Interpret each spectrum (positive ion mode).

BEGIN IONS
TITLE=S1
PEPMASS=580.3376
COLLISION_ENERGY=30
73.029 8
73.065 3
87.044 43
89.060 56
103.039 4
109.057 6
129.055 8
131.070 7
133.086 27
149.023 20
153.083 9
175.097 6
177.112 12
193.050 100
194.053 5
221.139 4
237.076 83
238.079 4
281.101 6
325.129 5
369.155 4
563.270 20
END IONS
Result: Small ions: 131.070 C6H11O3+, 129.055 C6H9O3+, 89.060 C4H9O2+, 87.044 C4H7O2+, 73.029 C3H5O2+. Often a marker: 89.060 (polyethylene glycol unit); isomers are possible. No confident formula. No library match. The spectrum may be mixed. It comes off at 548 s.

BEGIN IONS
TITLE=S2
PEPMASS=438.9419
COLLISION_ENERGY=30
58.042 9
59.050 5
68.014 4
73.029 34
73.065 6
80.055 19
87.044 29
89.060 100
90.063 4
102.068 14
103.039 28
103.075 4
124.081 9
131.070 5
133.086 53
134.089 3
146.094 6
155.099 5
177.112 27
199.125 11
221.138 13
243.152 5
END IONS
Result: Small ions: 103.039 C4H7O3+, 89.060 C4H9O2+, 87.044 C4H7O2+, 73.065 C4H9O+, 73.029 C3H5O2+. Often a marker: 89.060 (polyethylene glycol unit); isomers are possible. No confident formula. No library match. The spectrum may be mixed. It comes off at 563 s.

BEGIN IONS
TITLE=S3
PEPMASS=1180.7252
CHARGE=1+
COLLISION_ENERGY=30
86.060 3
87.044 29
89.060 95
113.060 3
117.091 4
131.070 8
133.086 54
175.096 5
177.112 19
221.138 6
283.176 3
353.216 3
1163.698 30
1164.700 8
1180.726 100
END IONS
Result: Tentatively OCCOCCOCCOCCOCCOCCOCCOCCOCCOCCOCCOCCOCCOCCOCCOCCOCCOCCOCCOCCOCCOCCOCCOCCOCCOCCO (C52H106O27, [M+NH4]+). It comes off at 545 s.
Assigned peaks: 1180.726 precursor; 1163.698 C52H107O27+ (NH3 lost); 221.138 C10H21O5+; 177.112 C8H17O4+; 175.096 C8H15O4+; 131.070 C6H11O3+; 117.091 C6H13O2+; 89.060 C4H9O2+; 87.044 C4H7O2+
Ranked candidates for C52H106O27 [M+NH4]+: OCCOCCOCCOCCOCCOCCOCCOCCOCCOCCOCCOCCOCCOCCOCCOCCOCCOCCOCCOCCOCCOCCOCCOCCOCCOCCO (53%); something else (47%)

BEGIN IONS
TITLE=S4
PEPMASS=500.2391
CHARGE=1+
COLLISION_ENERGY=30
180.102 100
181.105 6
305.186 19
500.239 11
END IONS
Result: Tentative formulas, best first: C26H34N3O7+ 0.51. The first would be C26H33N3O7 as [M+H]+. Assuming C26H34N3O7+: peaks explained: 305.186 C17H25N2O3+, 180.102 C10H14NO2+. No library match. It comes off at 544 s.

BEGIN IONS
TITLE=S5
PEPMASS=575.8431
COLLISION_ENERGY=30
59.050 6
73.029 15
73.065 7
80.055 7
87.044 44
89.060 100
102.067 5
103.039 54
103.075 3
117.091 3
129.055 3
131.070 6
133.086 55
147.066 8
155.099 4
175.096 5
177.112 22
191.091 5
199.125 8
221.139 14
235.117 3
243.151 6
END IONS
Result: Small ions: 131.070 C6H11O3+, 103.039 C4H7O3+, 89.060 C4H9O2+, 87.044 C4H7O2+, 73.065 C4H9O+, 73.029 C3H5O2+, 59.050 C3H7O+. Often a marker: 89.060 (polyethylene glycol unit); isomers are possible. No confident formula. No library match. It comes off at 540 s.

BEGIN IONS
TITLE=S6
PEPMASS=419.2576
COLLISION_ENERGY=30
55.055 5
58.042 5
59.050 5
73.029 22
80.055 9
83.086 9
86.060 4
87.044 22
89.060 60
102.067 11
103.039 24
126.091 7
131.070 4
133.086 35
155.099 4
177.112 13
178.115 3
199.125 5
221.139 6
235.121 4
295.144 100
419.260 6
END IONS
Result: Small ions: 126.091 C7H12NO+, 103.039 C4H7O3+, 89.060 C4H9O2+, 87.044 C4H7O2+, 83.086 C6H11+, 73.029 C3H5O2+, 55.055 C4H7+. Often a marker: 89.060 (polyethylene glycol unit); isomers are possible. No confident formula. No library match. The spectrum may be mixed. It comes off at 558 s.

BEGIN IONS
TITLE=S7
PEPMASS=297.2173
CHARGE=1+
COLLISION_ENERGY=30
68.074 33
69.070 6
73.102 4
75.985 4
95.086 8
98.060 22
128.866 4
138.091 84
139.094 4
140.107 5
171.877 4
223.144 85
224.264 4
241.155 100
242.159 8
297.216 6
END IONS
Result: Tentative composition C16H29N2O3+. It comes off at 552 s.
Assigned peaks: 297.216 precursor; 241.155 C12H21N2O3+ (C4H8 lost); 223.144 C12H19N2O2+ (C4H10O lost); 140.107 C8H14NO+; 138.091 C8H12NO+; 98.060 C5H8NO+; 95.086 C7H11+; 69.070 C5H9+

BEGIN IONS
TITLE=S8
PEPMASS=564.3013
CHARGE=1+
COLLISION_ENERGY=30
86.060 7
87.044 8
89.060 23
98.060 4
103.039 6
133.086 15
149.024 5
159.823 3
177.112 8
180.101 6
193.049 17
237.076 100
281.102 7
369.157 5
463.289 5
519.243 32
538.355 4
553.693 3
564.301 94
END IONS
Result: Tentative composition C26H46NO12+. It comes off at 544 s.
Assigned peaks: 564.301 precursor; 519.243 C24H39O12+ (C2H7N lost); 463.289 C23H43O9+; 281.102 C14H17O6+; 237.076 C12H13O5+; 193.049 C10H9O4+; 180.101 C10H14NO2+; 177.112 C8H17O4+; 149.024 C8H5O3+; 103.039 C4H7O3+; 89.060 C4H9O2+; 87.044 C4H7O2+

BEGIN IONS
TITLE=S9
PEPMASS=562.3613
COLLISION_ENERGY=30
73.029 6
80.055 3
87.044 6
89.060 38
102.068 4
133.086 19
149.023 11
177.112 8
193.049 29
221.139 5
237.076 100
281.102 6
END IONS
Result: Small ions: 89.060 C4H9O2+, 87.044 C4H7O2+, 73.029 C3H5O2+. Often a marker: 89.060 (polyethylene glycol unit); isomers are possible. No confident formula. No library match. It comes off at 554 s.

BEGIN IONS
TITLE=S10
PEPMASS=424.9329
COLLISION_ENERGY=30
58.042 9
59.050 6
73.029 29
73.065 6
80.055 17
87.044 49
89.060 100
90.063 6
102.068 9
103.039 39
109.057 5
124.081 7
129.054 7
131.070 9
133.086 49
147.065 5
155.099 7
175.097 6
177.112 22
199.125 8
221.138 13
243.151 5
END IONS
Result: Small ions: 131.070 C6H11O3+, 103.039 C4H7O3+, 89.060 C4H9O2+, 87.044 C4H7O2+, 73.065 C4H9O+, 73.029 C3H5O2+, 59.050 C3H7O+. Often a marker: 89.060 (polyethylene glycol unit); isomers are possible. No confident formula. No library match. The spectrum may be mixed. It comes off at 552 s.

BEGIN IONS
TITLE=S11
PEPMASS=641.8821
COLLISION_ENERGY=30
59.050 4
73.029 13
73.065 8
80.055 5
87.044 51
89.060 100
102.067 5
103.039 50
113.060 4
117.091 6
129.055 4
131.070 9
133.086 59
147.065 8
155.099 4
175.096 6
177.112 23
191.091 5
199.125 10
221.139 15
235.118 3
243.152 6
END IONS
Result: Small ions: 131.070 C6H11O3+, 117.091 C6H13O2+, 103.039 C4H7O3+, 89.060 C4H9O2+, 87.044 C4H7O2+, 73.065 C4H9O+, 73.029 C3H5O2+. Often a marker: 89.060 (polyethylene glycol unit); isomers are possible. No confident formula. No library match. It comes off at 559 s.

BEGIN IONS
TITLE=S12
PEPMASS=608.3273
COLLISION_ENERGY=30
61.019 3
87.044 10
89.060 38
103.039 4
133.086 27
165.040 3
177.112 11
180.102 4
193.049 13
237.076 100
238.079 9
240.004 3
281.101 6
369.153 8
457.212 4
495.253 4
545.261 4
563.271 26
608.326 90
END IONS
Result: Ion C28H50NO13+, likely [M+NH4]+ of C28H46O13; structure open. It comes off at 555 s.
Assigned peaks: 608.326 precursor; 563.271 C26H43O13+ (C2H7N lost); 545.261 C26H41O12+ (C2H9NO lost); 281.101 C14H17O6+; 237.076 C12H13O5+; 193.049 C10H9O4+; 180.102 C10H14NO2+; 177.112 C8H17O4+; 103.039 C4H7O3+; 89.060 C4H9O2+; 87.044 C4H7O2+

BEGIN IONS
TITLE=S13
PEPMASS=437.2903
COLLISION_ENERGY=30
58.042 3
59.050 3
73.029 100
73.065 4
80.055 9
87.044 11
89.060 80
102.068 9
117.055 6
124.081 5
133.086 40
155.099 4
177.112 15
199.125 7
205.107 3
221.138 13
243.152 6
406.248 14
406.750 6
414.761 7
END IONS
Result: Tentative formulas, best first: C25H41O6+ 0.51. Assuming C25H41O6+: assigned ions: 117.055 C5H9O3+, 87.044 C4H7O2+, 73.029 C3H5O2+. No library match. The spectrum may be mixed. It comes off at 537 s.

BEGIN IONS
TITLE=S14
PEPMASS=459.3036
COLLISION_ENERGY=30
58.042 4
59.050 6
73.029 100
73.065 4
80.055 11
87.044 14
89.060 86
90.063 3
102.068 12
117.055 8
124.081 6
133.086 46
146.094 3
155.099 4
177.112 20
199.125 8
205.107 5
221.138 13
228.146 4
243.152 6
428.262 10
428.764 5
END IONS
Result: Small ions: 117.055 C5H9O3+, 89.060 C4H9O2+, 87.044 C4H7O2+, 73.029 C3H5O2+, 59.050 C3H7O+. Often a marker: 89.060 (polyethylene glycol unit); isomers are possible. No confident formula. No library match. The spectrum may be mixed. It comes off at 544 s.

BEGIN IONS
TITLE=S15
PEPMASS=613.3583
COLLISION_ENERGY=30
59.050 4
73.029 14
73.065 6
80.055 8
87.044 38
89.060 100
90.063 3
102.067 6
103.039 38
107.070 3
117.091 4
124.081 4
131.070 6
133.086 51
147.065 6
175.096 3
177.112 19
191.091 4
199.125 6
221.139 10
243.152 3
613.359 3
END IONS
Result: Tentative formulas, best first: C32H53O11+ 0.72. Assuming C32H53O11+: fragment formulas: 221.139 C10H21O5+, 191.091 C8H15O5+, 177.112 C8H17O4+, 147.065 C6H11O4+, 131.070 C6H11O3+, 103.039 C4H7O3+, 89.060 C4H9O2+, 87.044 C4H7O2+, 73.065 C4H9O+, 73.029 C3H5O2+. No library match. The spectrum may be mixed. It comes off at 553 s.

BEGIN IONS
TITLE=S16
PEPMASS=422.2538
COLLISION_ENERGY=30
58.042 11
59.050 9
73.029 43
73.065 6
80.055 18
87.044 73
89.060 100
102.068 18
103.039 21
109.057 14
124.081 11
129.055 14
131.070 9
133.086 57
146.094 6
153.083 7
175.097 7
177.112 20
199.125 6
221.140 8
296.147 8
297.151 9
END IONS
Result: Small ions: 131.070 C6H11O3+, 129.055 C6H9O3+, 103.039 C4H7O3+, 89.060 C4H9O2+, 87.044 C4H7O2+, 73.065 C4H9O+, 73.029 C3H5O2+, 59.050 C3H7O+. Often a marker: 89.060 (polyethylene glycol unit); isomers are possible. No confident formula. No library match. The spectrum may be mixed. It comes off at 559 s.

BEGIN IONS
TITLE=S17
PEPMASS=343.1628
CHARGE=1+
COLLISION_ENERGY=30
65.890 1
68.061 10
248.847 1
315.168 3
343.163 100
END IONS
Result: Ion formula C17H24N2NaO4+; adduct and structure open. This ion alone may not settle the call. It comes off at 550 s.

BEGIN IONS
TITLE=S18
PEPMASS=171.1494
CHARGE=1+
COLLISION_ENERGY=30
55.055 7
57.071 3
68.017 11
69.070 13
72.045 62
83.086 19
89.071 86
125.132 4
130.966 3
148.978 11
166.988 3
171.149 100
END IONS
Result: Ion C9H19N2O+, likely [M+H]+ of C9H18N2O; structure open. It comes off at 541 s.
Assigned peaks: 171.149 precursor; 89.071 C3H9N2O+ (C6H10 lost); 83.086 C6H11+ (C3H8N2O lost); 72.045 C3H6NO+ (C6H13N lost); 69.070 C5H9+; 55.055 C4H7+
Ranked candidates for C9H18N2O [M+H]+: 3-Cyclohexyl-1,1-dimethylurea, CN(C)C(=O)NC1CCCCC1 (27%); something else (73%)

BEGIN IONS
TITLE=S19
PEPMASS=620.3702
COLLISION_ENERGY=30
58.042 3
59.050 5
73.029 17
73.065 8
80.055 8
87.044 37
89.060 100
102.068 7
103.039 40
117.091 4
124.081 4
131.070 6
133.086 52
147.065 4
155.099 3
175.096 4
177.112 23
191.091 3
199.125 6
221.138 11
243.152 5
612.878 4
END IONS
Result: Tentative formulas, best first: C34H55NO7P+ 0.50. The first would be C34H54NO7P as [M+H]+. Assuming C34H55NO7P+: peaks explained: 147.065 C6H11O4+, 131.070 C6H11O3+, 103.039 C4H7O3+, 87.044 C4H7O2+, 73.065 C4H9O+, 73.029 C3H5O2+, 59.050 C3H7O+. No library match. The spectrum may be mixed. It comes off at 554 s.

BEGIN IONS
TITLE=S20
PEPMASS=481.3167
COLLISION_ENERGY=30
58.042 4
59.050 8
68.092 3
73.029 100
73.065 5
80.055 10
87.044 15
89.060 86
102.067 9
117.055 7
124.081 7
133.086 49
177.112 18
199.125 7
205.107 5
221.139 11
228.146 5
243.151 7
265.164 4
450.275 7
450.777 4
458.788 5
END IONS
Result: Small ions: 117.055 C5H9O3+, 89.060 C4H9O2+, 87.044 C4H7O2+, 73.065 C4H9O+, 73.029 C3H5O2+, 59.050 C3H7O+. Often a marker: 89.060 (polyethylene glycol unit); isomers are possible. No confident formula. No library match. The spectrum may be mixed. It comes off at 551 s.

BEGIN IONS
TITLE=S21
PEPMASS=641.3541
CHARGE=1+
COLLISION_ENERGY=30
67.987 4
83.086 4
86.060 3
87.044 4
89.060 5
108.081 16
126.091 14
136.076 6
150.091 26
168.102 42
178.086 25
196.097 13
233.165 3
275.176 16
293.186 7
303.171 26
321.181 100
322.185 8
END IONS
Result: Tentative composition C34H49N4O8+. This ion alone may not settle the call. It comes off at 550 s.
Assigned peaks: 321.181 C17H25N2O4+; 303.171 C17H23N2O3+; 293.186 C16H25N2O3+; 275.176 C16H23N2O2+; 196.097 C10H14NO3+; 178.086 C10H12NO2+; 168.102 C9H14NO2+; 150.091 C9H12NO+; 136.076 C8H10NO+; 126.091 C7H12NO+; 108.081 C7H10N+; 83.086 C6H11+

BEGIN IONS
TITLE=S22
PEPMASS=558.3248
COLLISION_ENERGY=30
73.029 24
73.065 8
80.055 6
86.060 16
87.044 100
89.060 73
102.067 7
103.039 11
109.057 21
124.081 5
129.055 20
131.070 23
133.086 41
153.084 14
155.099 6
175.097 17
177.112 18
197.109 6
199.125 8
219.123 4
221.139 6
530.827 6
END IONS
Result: Small ions: 131.070 C6H11O3+, 129.055 C6H9O3+, 103.039 C4H7O3+, 89.060 C4H9O2+, 87.044 C4H7O2+, 86.060 C4H8NO+, 73.065 C4H9O+, 73.029 C3H5O2+. Often a marker: 89.060 (polyethylene glycol unit); isomers are possible. No confident formula. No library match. It comes off at 541 s.

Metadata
Acquired on: Thermo Scientific Q Exactive Plus
